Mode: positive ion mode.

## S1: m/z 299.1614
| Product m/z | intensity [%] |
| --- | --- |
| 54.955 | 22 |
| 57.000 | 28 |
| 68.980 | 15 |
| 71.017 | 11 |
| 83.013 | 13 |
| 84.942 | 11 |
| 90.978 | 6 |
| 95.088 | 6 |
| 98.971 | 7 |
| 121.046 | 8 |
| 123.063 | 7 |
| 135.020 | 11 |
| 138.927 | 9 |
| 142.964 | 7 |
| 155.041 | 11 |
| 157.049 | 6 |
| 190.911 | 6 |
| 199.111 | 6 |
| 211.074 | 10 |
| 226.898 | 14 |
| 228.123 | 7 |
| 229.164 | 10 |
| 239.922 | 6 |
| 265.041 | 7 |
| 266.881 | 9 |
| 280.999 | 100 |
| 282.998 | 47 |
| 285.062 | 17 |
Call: Best ion formula, uncertain: C17H24NaO3+. Another ion of the same compound would help confirm this. Eluted at 3411 s.

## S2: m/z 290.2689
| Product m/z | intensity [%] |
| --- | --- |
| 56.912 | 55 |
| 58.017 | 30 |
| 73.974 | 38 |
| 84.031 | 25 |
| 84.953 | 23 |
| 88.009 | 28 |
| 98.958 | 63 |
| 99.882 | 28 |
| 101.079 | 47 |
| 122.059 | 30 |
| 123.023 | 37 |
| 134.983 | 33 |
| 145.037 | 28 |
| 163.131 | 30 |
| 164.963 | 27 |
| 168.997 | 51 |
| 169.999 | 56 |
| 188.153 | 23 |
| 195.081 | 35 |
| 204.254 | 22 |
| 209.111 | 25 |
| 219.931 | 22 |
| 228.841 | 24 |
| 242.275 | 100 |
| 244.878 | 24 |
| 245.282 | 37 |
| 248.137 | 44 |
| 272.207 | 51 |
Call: Best ion formula, uncertain: C16H36NO3+. Much of the strong signal is not assigned to this ion. Eluted at 3409 s.

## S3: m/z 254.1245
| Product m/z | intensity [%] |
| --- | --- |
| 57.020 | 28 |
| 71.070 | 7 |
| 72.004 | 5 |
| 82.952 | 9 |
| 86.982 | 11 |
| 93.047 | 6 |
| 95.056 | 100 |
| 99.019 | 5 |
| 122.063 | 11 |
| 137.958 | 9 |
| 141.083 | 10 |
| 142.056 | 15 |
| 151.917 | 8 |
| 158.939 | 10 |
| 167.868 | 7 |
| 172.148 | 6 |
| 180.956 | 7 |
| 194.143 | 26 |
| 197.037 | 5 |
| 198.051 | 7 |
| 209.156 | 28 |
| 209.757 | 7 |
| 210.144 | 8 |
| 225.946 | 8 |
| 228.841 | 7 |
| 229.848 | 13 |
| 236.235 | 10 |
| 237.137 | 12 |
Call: Unknown. Eluted at 3411 s.

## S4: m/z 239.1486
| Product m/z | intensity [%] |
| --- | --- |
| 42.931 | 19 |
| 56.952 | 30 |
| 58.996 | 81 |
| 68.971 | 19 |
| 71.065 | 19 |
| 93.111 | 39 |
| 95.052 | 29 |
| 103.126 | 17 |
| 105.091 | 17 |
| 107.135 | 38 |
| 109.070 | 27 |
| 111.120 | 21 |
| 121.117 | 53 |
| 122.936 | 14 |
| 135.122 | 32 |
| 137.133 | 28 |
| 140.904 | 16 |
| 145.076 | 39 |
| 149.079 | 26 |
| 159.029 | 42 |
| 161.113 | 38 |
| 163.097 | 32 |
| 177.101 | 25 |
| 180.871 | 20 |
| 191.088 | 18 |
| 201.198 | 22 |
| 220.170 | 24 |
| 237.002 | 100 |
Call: Not annotated. Eluted at 3414 s.

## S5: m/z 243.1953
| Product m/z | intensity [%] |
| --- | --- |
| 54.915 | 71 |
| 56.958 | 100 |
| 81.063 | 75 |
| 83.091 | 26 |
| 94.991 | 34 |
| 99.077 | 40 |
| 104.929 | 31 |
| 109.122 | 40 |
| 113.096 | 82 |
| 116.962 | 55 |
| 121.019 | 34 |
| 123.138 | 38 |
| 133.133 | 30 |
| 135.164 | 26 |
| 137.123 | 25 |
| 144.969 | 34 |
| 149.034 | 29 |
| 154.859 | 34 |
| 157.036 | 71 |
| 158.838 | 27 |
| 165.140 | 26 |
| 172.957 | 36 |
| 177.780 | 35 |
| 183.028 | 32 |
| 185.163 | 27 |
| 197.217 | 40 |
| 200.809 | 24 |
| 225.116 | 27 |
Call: Unknown. Eluted at 3413 s.

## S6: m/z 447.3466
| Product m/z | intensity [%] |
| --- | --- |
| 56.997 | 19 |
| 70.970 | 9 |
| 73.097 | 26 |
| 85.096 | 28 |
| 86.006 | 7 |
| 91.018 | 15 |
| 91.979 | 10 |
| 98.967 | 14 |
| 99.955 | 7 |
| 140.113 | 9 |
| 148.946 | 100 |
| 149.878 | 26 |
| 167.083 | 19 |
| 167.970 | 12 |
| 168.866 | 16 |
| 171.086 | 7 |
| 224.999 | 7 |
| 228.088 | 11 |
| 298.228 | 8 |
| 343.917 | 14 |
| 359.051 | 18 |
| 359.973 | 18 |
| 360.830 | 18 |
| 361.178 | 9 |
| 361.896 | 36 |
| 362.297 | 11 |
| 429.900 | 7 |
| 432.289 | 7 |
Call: Best ion formula, uncertain: C28H47O4+. Much of the strong signal is not assigned to this ion. Eluted at 3412 s.

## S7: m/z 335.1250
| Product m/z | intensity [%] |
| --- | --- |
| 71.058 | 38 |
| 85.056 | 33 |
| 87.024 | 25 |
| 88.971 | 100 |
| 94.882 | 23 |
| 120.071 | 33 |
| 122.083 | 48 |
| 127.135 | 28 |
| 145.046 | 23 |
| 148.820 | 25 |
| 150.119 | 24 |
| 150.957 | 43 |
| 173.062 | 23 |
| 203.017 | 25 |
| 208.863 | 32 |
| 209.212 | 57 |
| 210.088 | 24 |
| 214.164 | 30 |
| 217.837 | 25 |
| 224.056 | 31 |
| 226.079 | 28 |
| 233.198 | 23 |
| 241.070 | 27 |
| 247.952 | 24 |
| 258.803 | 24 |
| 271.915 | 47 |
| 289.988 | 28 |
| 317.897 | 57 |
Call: Best ion formula, uncertain: C19H20NaO4+. Another ion of the same compound would help confirm this. Much of the strong signal is not assigned to this ion. Eluted at 3411 s.

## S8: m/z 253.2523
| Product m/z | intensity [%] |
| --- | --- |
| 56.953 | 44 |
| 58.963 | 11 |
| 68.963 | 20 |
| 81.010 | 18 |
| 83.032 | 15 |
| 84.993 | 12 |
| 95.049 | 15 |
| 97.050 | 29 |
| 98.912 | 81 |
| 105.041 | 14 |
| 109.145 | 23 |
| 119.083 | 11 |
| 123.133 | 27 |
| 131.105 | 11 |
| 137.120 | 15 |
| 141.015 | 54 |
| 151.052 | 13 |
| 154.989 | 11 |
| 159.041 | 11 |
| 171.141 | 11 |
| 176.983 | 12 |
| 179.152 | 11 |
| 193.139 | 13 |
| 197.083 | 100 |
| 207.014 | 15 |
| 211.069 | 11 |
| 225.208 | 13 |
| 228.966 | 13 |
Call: Not annotated. Eluted at 3406 s.

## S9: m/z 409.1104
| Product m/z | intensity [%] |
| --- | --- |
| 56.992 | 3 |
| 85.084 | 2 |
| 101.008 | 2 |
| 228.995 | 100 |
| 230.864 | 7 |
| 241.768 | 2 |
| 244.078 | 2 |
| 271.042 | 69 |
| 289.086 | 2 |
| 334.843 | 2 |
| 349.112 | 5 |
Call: Best ion formula, uncertain: C17H22NaO10+. Eluted at 3405 s.
Assigned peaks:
- m/z 349.112 C14H21O10+ (loss of C3HNa)
- m/z 271.042 C9H12NaO8+
- m/z 228.995 C6H6NaO8+

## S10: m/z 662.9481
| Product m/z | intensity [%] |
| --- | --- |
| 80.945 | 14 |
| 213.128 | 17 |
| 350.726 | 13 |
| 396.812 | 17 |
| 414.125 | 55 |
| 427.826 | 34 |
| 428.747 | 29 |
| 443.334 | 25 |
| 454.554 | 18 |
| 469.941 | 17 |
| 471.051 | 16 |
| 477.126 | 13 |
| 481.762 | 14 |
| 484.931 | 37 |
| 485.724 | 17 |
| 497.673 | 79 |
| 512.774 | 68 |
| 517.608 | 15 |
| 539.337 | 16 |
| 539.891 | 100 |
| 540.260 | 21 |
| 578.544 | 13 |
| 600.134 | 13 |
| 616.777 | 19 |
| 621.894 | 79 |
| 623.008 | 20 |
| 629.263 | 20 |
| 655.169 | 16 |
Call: Likely inorganic or metal-containing ion. Eluted at 3410 s.

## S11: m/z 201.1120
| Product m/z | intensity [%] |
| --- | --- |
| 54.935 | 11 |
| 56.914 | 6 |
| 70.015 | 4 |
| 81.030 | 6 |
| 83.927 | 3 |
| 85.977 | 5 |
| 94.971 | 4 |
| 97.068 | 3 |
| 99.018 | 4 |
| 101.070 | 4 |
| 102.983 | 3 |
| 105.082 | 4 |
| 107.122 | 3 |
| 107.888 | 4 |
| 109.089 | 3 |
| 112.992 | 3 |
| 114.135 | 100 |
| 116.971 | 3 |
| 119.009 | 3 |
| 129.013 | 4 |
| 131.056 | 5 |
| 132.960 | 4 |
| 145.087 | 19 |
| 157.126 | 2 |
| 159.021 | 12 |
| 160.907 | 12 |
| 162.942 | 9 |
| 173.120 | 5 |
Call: Best ion formula, uncertain: C10H17O4+. Another ion of the same compound would help confirm this. Much of the strong signal is not assigned to this ion. Eluted at 3404 s.

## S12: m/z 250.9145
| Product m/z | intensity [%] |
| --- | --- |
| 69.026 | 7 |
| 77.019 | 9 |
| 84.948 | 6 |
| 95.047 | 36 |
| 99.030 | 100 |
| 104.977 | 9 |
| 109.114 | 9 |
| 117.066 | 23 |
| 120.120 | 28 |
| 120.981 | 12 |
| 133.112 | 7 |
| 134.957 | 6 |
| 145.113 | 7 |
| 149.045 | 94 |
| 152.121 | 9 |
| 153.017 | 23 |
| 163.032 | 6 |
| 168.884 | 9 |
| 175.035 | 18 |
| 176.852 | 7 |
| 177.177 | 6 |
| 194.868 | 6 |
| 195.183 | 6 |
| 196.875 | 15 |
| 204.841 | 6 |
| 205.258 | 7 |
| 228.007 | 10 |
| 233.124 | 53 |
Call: No confident match or formula. Eluted at 3414 s.

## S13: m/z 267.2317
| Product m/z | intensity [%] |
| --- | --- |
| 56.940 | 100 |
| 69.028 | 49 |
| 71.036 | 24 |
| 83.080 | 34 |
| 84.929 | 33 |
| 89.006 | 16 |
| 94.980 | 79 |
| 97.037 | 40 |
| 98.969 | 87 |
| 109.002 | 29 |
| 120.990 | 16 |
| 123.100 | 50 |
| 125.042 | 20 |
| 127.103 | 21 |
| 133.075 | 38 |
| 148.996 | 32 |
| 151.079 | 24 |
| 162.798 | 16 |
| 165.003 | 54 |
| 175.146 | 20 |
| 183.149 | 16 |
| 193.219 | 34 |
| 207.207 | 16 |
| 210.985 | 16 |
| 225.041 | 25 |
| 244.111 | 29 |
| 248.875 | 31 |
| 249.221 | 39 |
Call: Best ion formula, uncertain: C17H31O2+. Much of the strong signal is not assigned to this ion. Eluted at 3409 s.

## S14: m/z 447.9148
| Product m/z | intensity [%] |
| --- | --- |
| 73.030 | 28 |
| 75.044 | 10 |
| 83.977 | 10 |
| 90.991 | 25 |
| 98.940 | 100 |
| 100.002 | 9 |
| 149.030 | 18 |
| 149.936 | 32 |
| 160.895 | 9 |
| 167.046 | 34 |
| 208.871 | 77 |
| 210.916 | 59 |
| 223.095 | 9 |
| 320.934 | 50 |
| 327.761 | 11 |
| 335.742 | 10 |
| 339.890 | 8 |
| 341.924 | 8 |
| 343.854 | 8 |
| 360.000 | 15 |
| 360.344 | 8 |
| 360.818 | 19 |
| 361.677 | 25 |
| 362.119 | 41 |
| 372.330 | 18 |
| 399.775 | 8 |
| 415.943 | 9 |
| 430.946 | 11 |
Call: No annotation. Eluted at 3412 s.

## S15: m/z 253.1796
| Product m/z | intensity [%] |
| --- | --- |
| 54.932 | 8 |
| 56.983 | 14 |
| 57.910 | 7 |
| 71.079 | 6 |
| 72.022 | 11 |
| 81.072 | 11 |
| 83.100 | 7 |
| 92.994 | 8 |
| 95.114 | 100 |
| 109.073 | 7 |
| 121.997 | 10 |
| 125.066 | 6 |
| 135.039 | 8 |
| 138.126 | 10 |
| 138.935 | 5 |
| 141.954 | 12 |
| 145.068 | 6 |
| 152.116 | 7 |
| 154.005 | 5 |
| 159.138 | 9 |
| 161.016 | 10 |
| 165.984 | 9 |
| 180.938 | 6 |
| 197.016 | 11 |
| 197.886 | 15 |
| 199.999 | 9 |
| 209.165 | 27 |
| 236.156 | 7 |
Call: Best ion formula, uncertain: C15H25O3+. Another ion of the same compound would help confirm this. Much of the strong signal is not assigned to this ion. Eluted at 3405 s.

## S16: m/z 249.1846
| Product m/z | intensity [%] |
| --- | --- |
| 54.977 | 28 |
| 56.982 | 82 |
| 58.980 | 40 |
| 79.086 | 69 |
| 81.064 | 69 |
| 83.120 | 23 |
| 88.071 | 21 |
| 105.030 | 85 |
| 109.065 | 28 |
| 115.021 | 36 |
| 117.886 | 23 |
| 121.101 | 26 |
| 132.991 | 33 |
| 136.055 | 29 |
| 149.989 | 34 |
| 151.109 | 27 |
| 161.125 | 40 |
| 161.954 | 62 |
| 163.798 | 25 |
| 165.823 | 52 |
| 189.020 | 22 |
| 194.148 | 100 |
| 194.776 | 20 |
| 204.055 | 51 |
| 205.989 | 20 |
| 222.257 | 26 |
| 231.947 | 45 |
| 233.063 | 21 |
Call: No confident match or formula. Eluted at 3410 s.

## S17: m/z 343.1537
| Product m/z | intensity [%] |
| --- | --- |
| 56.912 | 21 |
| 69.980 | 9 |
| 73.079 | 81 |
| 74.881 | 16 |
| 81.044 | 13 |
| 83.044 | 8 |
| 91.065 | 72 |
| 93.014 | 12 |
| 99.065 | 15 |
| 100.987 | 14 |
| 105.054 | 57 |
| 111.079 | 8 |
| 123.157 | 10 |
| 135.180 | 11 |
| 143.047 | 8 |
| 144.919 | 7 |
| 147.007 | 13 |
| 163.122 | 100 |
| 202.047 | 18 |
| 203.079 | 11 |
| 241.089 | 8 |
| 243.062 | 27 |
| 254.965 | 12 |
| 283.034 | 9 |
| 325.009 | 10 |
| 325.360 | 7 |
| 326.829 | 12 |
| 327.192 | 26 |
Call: Unassigned. Eluted at 3411 s.

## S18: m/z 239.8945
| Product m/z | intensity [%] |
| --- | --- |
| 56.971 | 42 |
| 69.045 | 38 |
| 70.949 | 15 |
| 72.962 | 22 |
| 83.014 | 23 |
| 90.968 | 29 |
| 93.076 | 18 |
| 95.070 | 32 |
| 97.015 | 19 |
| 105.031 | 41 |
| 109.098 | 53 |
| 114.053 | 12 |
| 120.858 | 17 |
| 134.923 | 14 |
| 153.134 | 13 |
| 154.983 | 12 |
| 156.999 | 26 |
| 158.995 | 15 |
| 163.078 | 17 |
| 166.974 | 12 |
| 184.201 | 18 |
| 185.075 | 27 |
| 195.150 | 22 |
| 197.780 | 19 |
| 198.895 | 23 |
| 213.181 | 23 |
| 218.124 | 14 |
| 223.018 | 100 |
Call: No annotation. Eluted at 3406 s.

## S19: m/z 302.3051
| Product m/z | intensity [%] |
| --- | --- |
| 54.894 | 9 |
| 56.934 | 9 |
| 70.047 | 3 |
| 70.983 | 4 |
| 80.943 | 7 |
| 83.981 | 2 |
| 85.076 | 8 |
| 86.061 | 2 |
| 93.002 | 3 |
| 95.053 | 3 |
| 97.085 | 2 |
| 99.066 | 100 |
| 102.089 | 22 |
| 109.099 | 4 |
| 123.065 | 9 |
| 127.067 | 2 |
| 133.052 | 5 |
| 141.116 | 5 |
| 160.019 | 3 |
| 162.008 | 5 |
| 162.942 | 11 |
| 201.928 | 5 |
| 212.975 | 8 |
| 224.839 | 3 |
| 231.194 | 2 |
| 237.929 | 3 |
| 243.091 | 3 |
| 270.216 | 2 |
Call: Best ion formula, uncertain: C18H40NO2+. Much of the strong signal is not assigned to this ion. Eluted at 3404 s.

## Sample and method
Sample origin: Homo sapiens
MS platform: Orbitrap Eclipse
Study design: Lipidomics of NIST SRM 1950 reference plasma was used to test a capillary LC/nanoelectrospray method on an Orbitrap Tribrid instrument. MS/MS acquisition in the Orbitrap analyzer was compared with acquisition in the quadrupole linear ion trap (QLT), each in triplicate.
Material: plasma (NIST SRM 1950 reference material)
Method: MS/MS in quadrupole linear ion trap
Project: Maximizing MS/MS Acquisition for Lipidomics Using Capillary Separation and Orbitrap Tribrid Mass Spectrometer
